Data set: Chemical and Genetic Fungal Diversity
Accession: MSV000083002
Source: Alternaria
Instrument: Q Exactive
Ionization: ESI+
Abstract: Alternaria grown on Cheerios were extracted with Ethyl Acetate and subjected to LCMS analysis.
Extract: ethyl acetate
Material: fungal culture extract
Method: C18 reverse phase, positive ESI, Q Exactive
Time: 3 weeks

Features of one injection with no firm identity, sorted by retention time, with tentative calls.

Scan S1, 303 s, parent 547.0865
198.112; 0.12 / 203.034; 0.10 C11H7O4+ / 231.065; 0.08 C13H11O4+ / 243.065; 0.07 C14H11O4+ / 245.044; 0.20 C13H9O5+ / 259.023; 0.30 C13H7O6+ / 271.023; 0.12 / 271.059; 0.15 C15H11O5+ / 289.070; 0.10 / 311.018; 0.11 / 437.065; 0.09 / 439.081; 0.10 C26H15O7+ / 441.058; 0.13 C25H13O8+ / 455.074; 0.16 C26H15O8+ (loss of C2H4O4) / 457.091; 0.07 C26H17O8+ (loss of C2H2O4) / 459.068; 0.08 / 465.059; 0.13 / 467.075; 0.43 C27H15O8+ (loss of CH4O4) / 469.054; 0.22 / 470.055; 0.07 / 483.069; 0.39 C27H15O9+ (loss of CH2O2 + H2O) / 485.084; 0.19 / 493.055; 0.12 / 501.079; 0.14 / 511.065; 0.28 C28H15O10+ (loss of 2 H2O) / 529.074; 0.83 C28H17O11+ (loss of H2O) / 530.078; 0.13 / 547.086; 1.00 C28H19O12+ (precursor)
ID: Ion C28H19O12+, likely [M+H]+ of C28H18O12; structure open. Estimated probability 0.80.

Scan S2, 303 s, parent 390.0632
123.044; 0.04 C7H7O2+ / 138.091; 0.03 / 149.023; 0.09 C8H5O3+ / 252.010; 0.06 / 256.042; 0.09 C14H10NO2S+ / 270.042; 0.05 C11H12NO5S+ / 276.986; 0.03 / 284.037; 0.16 C15H10NO3S+ / 286.056; 0.03 / 288.052; 0.06 / 297.009; 0.03 / 312.032; 0.44 C16H10NO4S+ (loss of C2H6O3) / 313.034; 0.05 / 322.062; 0.03 / 330.043; 0.07 C16H12NO5S+ (loss of C2H4O2) / 330.170; 0.04 / 334.010; 0.10 / 343.021; 0.06 / 348.060; 0.03 / 349.047; 0.11 / 350.055; 0.18 / 358.037; 0.63 C17H12NO6S+ (loss of CH4O) / 359.040; 0.07 / 372.053; 0.87 C18H14NO6S+ (loss of H2O) / 373.056; 0.11 / 376.048; 0.50 C17H14NO7S+ (loss of CH2) / 377.051; 0.06 / 390.065; 1.00 C18H16NO7S+ (precursor)
ID: Ion C18H16NO7S+, likely [M+H]+ of C18H15NO7S; structure open. Estimated probability 0.80.

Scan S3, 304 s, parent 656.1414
213.054; 0.37 C13H9O3+ / 243.065; 0.12 C14H11O4+ / 247.042; 0.18 C13H11O3S+ / 257.080; 0.06 C15H13O4+ / 259.060; 0.16 C14H11O5+ / 269.044; 1.00 C15H9O5+ / 270.047; 0.09 / 273.075; 0.10 C15H13O5+ / 275.036; 0.22 / 287.054; 0.43 C15H11O6+ / 301.070; 0.10 C16H13O6+ / 303.031; 0.35 C15H11O5S+ / 304.037; 0.07 / 305.065; 0.71 C15H13O7+ / 306.069; 0.05 / 307.013; 0.08 / 317.065; 0.06 C16H13O7+ / 319.080; 0.14 C16H15O7+ / 391.070; 0.12 C15H19O10S+ / 392.066; 0.35 / 448.128; 0.29 / 517.093; 0.10 C28H21O8S+ / 543.073; 0.09 C29H19O9S+ / 596.262; 0.18 / 597.263; 0.10 / 603.095; 0.13 C31H23O11S+ (loss of 2 H2O + NH3) / 615.109; 0.06 / 621.104; 0.13 C31H25O12S+ (loss of H2O + NH3)
ID: Best ion formula, uncertain: C31H30NO13S+. Estimated probability 0.81.

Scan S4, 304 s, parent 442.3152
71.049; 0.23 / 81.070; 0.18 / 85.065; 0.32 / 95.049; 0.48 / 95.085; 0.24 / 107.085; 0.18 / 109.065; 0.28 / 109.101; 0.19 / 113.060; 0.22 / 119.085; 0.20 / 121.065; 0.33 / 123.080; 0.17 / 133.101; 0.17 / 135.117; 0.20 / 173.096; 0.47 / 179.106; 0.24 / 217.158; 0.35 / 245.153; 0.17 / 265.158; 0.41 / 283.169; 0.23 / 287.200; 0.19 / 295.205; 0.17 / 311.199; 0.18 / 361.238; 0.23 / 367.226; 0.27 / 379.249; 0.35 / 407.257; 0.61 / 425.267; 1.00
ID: Fragments with one fitting formula: 135.117 C10H15+, 133.101 C10H13+, 123.080 C8H11O+, 121.065 C8H9O+, 119.085 C9H11+, 113.060 C6H9O2+, 109.101 C8H13+, 109.065 C7H9O+, 107.085 C8H11+, 95.085 C7H11+, 95.049 C6H7O+, 85.065 C5H9O+, 81.070 C6H9+, 71.049 C4H7O+.

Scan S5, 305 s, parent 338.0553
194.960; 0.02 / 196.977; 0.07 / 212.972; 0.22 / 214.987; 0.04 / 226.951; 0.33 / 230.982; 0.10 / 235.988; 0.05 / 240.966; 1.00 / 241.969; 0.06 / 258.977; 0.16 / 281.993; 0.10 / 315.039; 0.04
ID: Reads as inorganic or metal-containing ion. Estimated probability 0.80.

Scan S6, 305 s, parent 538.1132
178.084; 0.28 / 208.040; 0.20 / 209.048; 0.08 / 243.065; 0.03 / 264.039; 0.02 / 265.046; 0.04 / 293.041; 0.04 / 310.044; 0.02 / 311.052; 0.11 / 425.017; 0.06 / 452.113; 0.04 / 478.092; 0.17 C28H16NO7+ (loss of C2H4O2) / 479.096; 0.03 / 481.080; 0.03 / 483.025; 0.02 / 496.103; 1.00 C28H18NO8+ (loss of C2H2O) / 497.107; 0.15 / 538.114; 0.13 C30H20NO9+ (precursor)
ID: Best ion formula, uncertain: C30H20NO9+. Another ion of the same compound would help confirm this. Estimated probability 0.56.

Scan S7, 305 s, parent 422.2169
81.070; 0.03 / 95.049; 0.02 / 95.085; 0.02 / 107.085; 0.04 / 133.101; 0.04 C10H13+ / 173.096; 0.03 / 179.034; 0.02 / 197.044; 0.06 C9H9O5+ / 205.049; 0.21 C11H9O4+ / 223.060; 0.19 C11H11O5+ / 255.137; 0.03 / 299.127; 0.08 / 317.138; 0.10 C18H21O5+ / 359.147; 0.04 / 377.159; 1.00 C20H25O7+ (loss of C2H7N) / 378.162; 0.13 / 403.206; 0.02
ID: Best ion formula, uncertain: C22H32NO7+. Estimated probability 0.51.

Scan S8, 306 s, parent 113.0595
53.002; 0.02 / 67.054; 0.03 C5H7+ (loss of CH2O2) / 68.050; 0.03 / 69.033; 0.64 C4H5O+ (loss of C2H4O) / 69.070; 0.03 C5H9+ (loss of CO2) / 70.029; 0.04 / 70.037; 0.02 / 70.065; 0.03 / 71.049; 0.02 / 79.054; 0.04 / 95.049; 0.02 / 96.008; 0.02 / 96.081; 0.07 / 113.060; 1.00 C6H9O2+ (precursor)
ID: Tentatively (Hydroxyethyl)methacrylate, C=C(C)C(=O)OCCO (C6H10O3, [M+H-H2O]+). Estimated probability 0.67.
Ranked candidates for C6H10O3 [M+H-H2O]+: (Hydroxyethyl)methacrylate, C=C(C)C(=O)OCCO, p=67% | none of these, p=33%
